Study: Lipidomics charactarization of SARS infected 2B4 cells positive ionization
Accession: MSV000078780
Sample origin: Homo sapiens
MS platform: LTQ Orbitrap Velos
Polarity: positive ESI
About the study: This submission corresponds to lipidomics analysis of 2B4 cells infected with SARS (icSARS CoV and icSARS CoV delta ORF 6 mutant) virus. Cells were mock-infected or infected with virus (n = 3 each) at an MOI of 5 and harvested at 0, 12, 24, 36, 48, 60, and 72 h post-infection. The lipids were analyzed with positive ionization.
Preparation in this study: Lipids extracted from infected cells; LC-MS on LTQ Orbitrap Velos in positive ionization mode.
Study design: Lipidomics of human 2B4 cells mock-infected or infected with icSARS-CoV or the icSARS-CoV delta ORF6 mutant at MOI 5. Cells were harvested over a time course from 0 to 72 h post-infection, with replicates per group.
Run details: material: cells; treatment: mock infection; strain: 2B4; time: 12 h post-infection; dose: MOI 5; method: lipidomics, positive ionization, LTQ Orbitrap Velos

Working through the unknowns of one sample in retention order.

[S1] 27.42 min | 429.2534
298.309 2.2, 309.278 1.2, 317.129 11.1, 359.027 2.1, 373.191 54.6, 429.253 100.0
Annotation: Candidate ion formulas, none certain: C26H38O3P+, score 0.29. Precursor loses C4H8 to 373.191.

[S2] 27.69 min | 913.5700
93.070 2.2, 184.073 4.6, 219.101 2.6, 219.174 4.3 = C15H23O+, 259.168 3.2, 265.009 2.7, 283.018 100.0 = C6H13NaO9P+, 284.021 27.3, 285.023 18.2, 313.253 3.8, 341.305 2.8, 369.275 4.2, 630.562 3.1, 631.552 14.2, 653.540 5.8, 913.578 4.6 = C47H87NaO13P+ precursor
Annotation: C47H87NaO13P+; most likely C47H87O13P as [M+Na]+. No structure assigned. Estimated probability 0.81.

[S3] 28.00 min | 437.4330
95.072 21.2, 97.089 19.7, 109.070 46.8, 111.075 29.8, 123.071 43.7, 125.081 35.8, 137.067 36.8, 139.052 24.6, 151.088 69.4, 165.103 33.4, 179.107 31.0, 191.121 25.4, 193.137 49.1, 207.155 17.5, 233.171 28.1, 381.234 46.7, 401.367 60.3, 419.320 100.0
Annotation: The ion is C29H57O2+. A better scan would help confirm this. Some main peaks are unassigned, so the spectrum may be mixed.

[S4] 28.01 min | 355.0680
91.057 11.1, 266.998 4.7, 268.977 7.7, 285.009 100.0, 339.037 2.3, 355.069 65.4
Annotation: Reads as siloxane background ion. Estimated probability 0.95.

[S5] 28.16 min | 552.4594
167.106 1.5 = C10H15O2+, 177.127 0.8, 195.137 6.0 = C12H19O2+, 225.111 2.3 = C12H17O4+, 270.278 2.3 = C17H36NO+, 281.174 3.0 = C16H25O4+, 298.309 37.3 = C19H40NO+, 316.320 3.3 = C19H42NO2+, 324.216 2.9 = C18H30NO4+, 342.226 9.0 = C18H32NO5+, 534.450 14.9 = C33H60NO4+ (loss of H2O), 552.460 100.0 = C33H62NO5+ precursor
Annotation: Ion formula probably C33H62NO5+. A better scan would help confirm this. Estimated probability 0.78.

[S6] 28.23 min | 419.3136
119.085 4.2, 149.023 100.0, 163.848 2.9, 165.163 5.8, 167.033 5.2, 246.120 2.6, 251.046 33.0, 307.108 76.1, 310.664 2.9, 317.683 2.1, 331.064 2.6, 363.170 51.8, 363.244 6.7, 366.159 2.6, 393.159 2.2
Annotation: C26H43O4+; most likely C26H42O4 as [M+H]+. No structure assigned. Some main peaks are unassigned, so the spectrum may be mixed.

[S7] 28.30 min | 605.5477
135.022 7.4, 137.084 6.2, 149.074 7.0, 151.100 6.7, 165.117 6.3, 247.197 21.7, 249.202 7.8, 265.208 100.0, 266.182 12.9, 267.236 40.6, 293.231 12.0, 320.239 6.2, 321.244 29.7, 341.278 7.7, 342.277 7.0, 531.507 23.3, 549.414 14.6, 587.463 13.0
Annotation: The ion is C39H73O4+. A better scan would help confirm this.

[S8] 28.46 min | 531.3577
151.111 3.9, 197.072 2.2, 213.067 4.0, 215.082 3.7, 235.051 3.3, 269.129 5.6 = C14H22O3P+, 291.113 34.9 = C16H20O3P+, 329.165 2.3, 347.176 100.0 = C20H28O3P+, 385.228 9.8, 401.222 3.9, 403.238 13.9 = C24H36O3P+, 419.232 8.3 = C24H36O4P+, 441.290 23.1, 457.284 3.5, 475.296 3.4
Annotation: C32H52O4P+; most likely C32H51O4P as [M+H]+. No structure assigned. Estimated probability 0.74.
Chance of each structure for C32H51O4P [M+H]+: CC(C)(C)c1ccc(OP(OCCCCO)Oc2ccc(C(C)(C)C)cc2C(C)(C)C)c(C(C)(C)C)c1 (in silico) 0.15; something else 0.85

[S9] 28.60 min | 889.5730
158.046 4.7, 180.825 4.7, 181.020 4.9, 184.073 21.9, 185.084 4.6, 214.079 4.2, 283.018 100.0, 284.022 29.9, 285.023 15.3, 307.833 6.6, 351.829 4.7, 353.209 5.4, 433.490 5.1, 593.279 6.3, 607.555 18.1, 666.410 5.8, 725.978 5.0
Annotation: Ion formula probably C47H86O13P+. A better scan would help confirm this.

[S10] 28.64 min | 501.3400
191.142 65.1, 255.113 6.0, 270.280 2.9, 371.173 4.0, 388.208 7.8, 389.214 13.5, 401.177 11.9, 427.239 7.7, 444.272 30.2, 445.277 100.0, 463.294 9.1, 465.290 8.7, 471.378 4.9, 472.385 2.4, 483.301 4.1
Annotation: Candidate ion formulas, none certain: C27H49O8+, score 0.22. Precursor loses C4H8 to 445.277.

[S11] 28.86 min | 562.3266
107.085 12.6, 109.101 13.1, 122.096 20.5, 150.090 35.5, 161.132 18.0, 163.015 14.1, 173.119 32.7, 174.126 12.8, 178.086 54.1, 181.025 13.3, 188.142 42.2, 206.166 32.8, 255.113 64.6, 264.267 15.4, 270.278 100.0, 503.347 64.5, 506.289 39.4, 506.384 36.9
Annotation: By mass alone: 161.132 C12H17+, 122.096 C8H12N+, 109.101 C8H13+, 107.085 C8H11+.

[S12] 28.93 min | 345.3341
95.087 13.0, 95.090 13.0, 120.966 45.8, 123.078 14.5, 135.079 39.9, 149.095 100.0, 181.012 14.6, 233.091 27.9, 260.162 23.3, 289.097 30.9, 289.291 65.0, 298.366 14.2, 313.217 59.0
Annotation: Ion formula probably C21H45O3+. A better scan would help confirm this.

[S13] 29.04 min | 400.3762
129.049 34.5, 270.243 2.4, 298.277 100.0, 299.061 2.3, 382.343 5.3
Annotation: Ion formula probably C24H50NO3+. A better scan would help confirm this. Some main peaks are unassigned, so the spectrum may be mixed.

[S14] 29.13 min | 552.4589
104.107 0.9 = C5H14NO+, 195.137 4.7 = C12H19O2+, 281.174 1.7 = C16H25O4+, 298.310 12.4 = C19H40NO+, 324.216 0.7 = C18H30NO4+, 342.227 1.8 = C18H32NO5+, 534.451 13.5 = C33H60NO4+ (loss of H2O), 552.461 100.0 = C33H62NO5+ precursor
Annotation: Ion formula probably C33H62NO5+. A better scan would help confirm this. Estimated probability 0.74.

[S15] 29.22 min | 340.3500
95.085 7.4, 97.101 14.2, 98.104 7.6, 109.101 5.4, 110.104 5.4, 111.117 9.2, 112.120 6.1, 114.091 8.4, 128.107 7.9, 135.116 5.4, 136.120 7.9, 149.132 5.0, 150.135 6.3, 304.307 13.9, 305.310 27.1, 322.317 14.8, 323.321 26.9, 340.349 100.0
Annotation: By mass alone: 135.116 C10H15+, 128.107 C7H14NO+, 114.091 C6H12NO+, 111.117 C8H15+, 109.101 C8H13+, 97.101 C7H13+, 95.085 C7H11+.

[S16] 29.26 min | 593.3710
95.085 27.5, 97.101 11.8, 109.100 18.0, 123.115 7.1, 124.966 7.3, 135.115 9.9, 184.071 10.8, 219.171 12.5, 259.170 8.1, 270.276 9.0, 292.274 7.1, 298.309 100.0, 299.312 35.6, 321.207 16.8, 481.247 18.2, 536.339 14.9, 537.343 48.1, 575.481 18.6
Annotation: By mass alone: 109.100 C8H13+, 97.101 C7H13+, 95.085 C7H11+.

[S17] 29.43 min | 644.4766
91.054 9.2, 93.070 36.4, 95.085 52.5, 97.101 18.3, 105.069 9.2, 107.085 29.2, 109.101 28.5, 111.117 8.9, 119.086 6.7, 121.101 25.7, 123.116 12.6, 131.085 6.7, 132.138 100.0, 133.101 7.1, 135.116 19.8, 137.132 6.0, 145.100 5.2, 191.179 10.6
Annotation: Candidate ion formulas, none certain: C39H67NO4P+, score 0.18. By mass alone: 145.100 C11H13+, 137.132 C10H17+, 135.116 C10H15+, 133.101 C10H13+, 132.138 C7H18NO+, 131.085 C10H11+, 123.116 C9H15+, 121.101 C9H13+, 119.086 C9H11+, 111.117 C8H15+, 109.101 C8H13+, 107.085 C8H11+, 105.069 C8H9+, 97.101 C7H13+, 95.085 C7H11+, 93.070 C7H9+, 91.054 C7H7+.

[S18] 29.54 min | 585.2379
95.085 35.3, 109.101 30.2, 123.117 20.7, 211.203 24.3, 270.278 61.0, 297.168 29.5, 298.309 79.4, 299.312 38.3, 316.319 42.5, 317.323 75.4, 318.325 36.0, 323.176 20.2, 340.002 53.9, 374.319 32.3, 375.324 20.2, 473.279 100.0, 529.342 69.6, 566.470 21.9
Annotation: By mass alone: 123.117 C9H15+, 109.101 C8H13+, 95.085 C7H11+.

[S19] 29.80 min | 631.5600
93.069 15.6 = C7H9+, 95.085 100.0 = C7H11+, 97.101 34.3 = C7H13+, 107.085 16.6 = C8H11+, 109.101 63.7 = C8H13+, 111.116 16.3 = C8H15+, 121.101 25.4 = C9H13+, 123.116 37.5 = C9H15+, 133.101 10.9 = C10H13+, 135.116 18.3 = C10H15+, 137.132 14.3 = C10H17+, 147.116 8.0 = C11H15+, 161.132 8.6 = C12H17+, 163.147 7.5 = C12H19+, 267.267 7.5 = C18H35O+, 291.266 10.7 = C20H35O+, 341.303 22.5 = C21H41O3+, 631.563 99.1 = C41H75O4+ precursor
Annotation: C41H75O4+; most likely C41H76O5 as [M+H-H2O]+. No structure assigned. Likely class: Glycerolipids. Estimated probability 0.89.

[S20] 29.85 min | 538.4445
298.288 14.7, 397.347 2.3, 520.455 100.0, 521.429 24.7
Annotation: Ion formula probably C32H60NO5+. A better scan would help confirm this. Some main peaks are unassigned, so the spectrum may be mixed.

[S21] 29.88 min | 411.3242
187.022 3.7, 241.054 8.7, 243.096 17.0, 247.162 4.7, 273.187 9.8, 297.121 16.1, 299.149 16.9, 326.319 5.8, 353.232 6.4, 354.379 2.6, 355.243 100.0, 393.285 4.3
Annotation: The ion is C28H43O2+. A better scan would help confirm this. Some main peaks are unassigned, so the spectrum may be mixed.

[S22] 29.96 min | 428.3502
95.085 9.9 = C7H11+, 98.984 8.8, 113.096 10.1 = C7H13O+, 123.116 24.3 = C9H15+, 141.127 6.1 = C9H17O+, 149.044 4.8, 167.052 3.2, 213.037 2.8, 228.768 2.8, 234.156 4.8, 270.279 4.7 = C17H36NO+, 288.289 19.4 = C17H38NO2+, 298.311 5.6, 309.277 22.8 = C20H37O2+, 311.293 100.0 = C20H39O2+, 324.987 3.4, 341.019 6.1, 359.028 17.2
Annotation: Ion formula probably C28H46NO2+. A better scan would help confirm this. Estimated probability 0.78.

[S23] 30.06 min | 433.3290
98.984 18.0, 109.101 2.7, 119.085 100.0 = C9H11+, 149.023 28.8 = C8H5O3+, 208.951 2.4, 210.949 3.8, 311.294 6.7 = C20H39O2+, 312.297 14.7, 313.300 27.1, 314.301 2.8, 321.125 2.5, 363.204 11.1, 377.186 11.3, 397.306 16.2
Annotation: Ion formula probably C27H45O4+. A better scan would help confirm this. Estimated probability 0.78.

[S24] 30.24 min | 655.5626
91.054 49.2 = C7H7+, 93.070 35.0 = C7H9+, 95.085 84.4 = C7H11+, 97.101 29.2 = C7H13+, 105.070 44.6 = C8H9+, 107.085 23.7 = C8H11+, 109.101 48.7 = C8H13+, 119.085 62.6 = C9H11+, 121.101 32.9 = C9H13+, 123.116 27.2 = C9H15+, 131.085 35.4 = C10H11+, 133.101 42.0 = C10H13+, 145.101 21.5 = C11H13+, 203.179 28.6 = C15H23+, 542.252 42.0, 543.255 88.9, 599.317 27.8, 655.563 100.0 = C43H75O4+ precursor
Annotation: The ion is C43H75O4+. Estimated probability 0.97.

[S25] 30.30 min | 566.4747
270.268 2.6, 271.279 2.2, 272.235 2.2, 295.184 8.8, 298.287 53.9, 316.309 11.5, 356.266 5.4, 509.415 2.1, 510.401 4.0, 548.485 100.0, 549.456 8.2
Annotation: Ion formula probably C34H64NO5+. A better scan would help confirm this.
